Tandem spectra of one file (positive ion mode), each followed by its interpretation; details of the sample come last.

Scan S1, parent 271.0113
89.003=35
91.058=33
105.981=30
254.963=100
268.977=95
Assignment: Likely inorganic or metal-containing ion. Observed at 11 s.

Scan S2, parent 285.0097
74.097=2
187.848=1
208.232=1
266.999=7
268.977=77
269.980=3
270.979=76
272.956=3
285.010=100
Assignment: Likely inorganic or metal-containing ion. Observed at 14 s.

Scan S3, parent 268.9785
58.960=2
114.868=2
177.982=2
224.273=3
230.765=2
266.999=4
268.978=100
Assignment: Likely inorganic or metal-containing ion. Observed at 23 s.

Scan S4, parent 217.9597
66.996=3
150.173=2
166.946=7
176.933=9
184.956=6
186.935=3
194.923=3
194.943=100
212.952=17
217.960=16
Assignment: Likely inorganic or metal-containing ion. Observed at 43 s.

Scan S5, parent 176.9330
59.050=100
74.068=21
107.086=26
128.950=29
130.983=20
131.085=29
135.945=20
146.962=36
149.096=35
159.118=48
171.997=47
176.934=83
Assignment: Not annotated. Observed at 45 s.

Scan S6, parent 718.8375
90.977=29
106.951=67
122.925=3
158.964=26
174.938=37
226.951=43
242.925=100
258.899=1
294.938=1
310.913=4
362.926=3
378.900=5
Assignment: Probably not a sample metabolite as such: salt cluster ion, C10H10O20Na10K+. Observed at 53 s.

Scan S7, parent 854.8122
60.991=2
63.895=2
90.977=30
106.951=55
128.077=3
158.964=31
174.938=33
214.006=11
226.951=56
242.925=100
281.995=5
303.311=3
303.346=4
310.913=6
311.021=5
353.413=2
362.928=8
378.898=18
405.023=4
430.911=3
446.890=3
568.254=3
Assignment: Probably not a sample metabolite as such: salt cluster ion, C12H12O24Na12K+. Observed at 55 s.

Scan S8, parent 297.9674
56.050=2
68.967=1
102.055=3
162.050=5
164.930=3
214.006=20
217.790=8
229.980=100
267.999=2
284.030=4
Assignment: Probably not a sample metabolite as such: salt cluster ion, C6H8NO6Na3K+. Observed at 55 s.

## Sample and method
Organism: Synechococcus elongatus PCC 6301
Instrument: Q Exactive HF
Setting: shaking flask culture
Material: cell pellet
Extract: 80% methanol
Data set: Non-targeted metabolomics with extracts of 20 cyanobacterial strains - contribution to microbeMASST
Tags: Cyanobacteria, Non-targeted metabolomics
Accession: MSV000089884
